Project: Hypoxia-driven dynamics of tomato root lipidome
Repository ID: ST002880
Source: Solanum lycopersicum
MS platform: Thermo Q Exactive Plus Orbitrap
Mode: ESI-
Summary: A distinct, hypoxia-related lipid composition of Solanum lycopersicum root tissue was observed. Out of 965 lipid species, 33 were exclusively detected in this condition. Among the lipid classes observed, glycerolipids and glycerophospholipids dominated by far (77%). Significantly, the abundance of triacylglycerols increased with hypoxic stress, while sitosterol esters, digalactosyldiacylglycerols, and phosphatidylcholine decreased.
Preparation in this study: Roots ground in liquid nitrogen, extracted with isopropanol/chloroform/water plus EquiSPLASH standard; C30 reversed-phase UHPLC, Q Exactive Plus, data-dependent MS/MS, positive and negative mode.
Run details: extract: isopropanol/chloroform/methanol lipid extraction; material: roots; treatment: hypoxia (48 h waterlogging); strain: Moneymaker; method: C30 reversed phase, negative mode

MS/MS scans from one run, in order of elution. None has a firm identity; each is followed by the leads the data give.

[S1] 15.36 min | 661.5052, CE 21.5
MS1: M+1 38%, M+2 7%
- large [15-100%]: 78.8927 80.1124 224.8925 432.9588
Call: Likely inorganic or metal-containing ion. (p = 0.65)

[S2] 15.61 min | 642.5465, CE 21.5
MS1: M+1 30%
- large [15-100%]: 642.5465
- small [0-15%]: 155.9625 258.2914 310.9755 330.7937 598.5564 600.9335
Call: Likely inorganic or metal-containing ion. (p = 0.65)

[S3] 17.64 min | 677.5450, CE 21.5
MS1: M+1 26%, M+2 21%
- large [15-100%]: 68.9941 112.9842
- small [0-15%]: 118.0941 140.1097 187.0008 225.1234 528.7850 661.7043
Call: Best ion formula, uncertain: C38H74N2NaO6-. Another ion of the same compound would help confirm this.

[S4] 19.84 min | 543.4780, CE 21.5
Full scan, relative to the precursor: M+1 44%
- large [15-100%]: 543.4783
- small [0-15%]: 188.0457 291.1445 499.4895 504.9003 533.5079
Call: Best ion formula, uncertain: C36H63O3-. A better scan would help confirm this.

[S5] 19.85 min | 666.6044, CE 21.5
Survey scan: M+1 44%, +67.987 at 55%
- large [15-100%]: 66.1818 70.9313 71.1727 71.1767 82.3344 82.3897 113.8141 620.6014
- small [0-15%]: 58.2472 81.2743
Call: Best ion formula, uncertain: C41H80NO5-. A better scan would help confirm this. Much of the strong signal is not assigned to this ion.

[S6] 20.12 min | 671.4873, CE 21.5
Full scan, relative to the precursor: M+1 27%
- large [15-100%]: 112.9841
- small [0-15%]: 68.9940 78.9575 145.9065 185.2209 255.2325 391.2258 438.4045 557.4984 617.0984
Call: Best ion formula, uncertain: C39H66F3O5-. Another ion of the same compound would help confirm this.

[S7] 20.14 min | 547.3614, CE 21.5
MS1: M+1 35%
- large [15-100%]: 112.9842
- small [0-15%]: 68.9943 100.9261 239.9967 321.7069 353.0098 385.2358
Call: Best ion formula, uncertain: C30H50F3O5-. Another ion of the same compound would help confirm this.

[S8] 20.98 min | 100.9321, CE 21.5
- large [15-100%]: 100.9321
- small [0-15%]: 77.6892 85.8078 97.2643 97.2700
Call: Likely inorganic or metal-containing ion. A better scan would help confirm this. (p = 0.78)

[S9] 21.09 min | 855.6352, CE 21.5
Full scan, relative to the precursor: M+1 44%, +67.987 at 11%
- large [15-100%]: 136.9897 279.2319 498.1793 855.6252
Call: [M+HCOO]- of C51H86O7; a weak lead is CCCCCC=CCC=CCCCCCCCC(=O)OCC1OC(OC2CCC3(C)C(=CCC4C3CCC3(C)C(C(C)CCCC(C)C)CCC43)C2)C(O)C(O)C1O or something close to it.

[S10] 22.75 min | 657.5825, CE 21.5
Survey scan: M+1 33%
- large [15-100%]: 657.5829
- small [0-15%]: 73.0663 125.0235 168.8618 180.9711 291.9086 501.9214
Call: Likely inorganic or metal-containing ion. (p = 0.65)

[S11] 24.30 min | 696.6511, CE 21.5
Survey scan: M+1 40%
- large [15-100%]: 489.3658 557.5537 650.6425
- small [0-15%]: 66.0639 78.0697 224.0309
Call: The ion is C43H86NO5-.

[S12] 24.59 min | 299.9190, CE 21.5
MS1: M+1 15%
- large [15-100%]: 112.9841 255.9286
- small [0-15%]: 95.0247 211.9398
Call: Likely inorganic or metal-containing ion. (p = 0.80)

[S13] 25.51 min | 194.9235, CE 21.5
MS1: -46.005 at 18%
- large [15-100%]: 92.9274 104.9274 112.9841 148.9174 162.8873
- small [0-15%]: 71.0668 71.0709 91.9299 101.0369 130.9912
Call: Likely inorganic or metal-containing ion. (p = 0.80)

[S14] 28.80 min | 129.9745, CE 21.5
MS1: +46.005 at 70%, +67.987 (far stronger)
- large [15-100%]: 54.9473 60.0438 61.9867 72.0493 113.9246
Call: Likely inorganic or metal-containing ion. (p = 0.65)

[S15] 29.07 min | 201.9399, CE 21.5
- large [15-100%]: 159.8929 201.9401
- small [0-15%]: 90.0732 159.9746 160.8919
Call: Likely inorganic or metal-containing ion. (p = 0.65)

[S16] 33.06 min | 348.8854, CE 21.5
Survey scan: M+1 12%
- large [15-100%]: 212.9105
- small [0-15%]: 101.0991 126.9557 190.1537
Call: Likely inorganic or metal-containing ion. (p = 0.65)

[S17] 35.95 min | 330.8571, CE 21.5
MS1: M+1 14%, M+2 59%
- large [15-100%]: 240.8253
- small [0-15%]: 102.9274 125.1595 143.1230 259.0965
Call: Likely inorganic or metal-containing ion. (p = 0.65)

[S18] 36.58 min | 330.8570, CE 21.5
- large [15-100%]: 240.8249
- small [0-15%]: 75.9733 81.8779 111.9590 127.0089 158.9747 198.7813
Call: Likely inorganic or metal-containing ion. (p = 0.65)

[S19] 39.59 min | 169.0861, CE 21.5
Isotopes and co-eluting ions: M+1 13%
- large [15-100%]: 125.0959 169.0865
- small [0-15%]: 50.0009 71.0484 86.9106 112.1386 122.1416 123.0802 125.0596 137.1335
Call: Mass differences fit CO2 to 125.0959, CH2O2 to 123.0802.

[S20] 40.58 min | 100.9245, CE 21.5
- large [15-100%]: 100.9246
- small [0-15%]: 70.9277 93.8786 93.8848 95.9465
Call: Likely inorganic or metal-containing ion. (p = 0.65) The spectrum may be mixed.
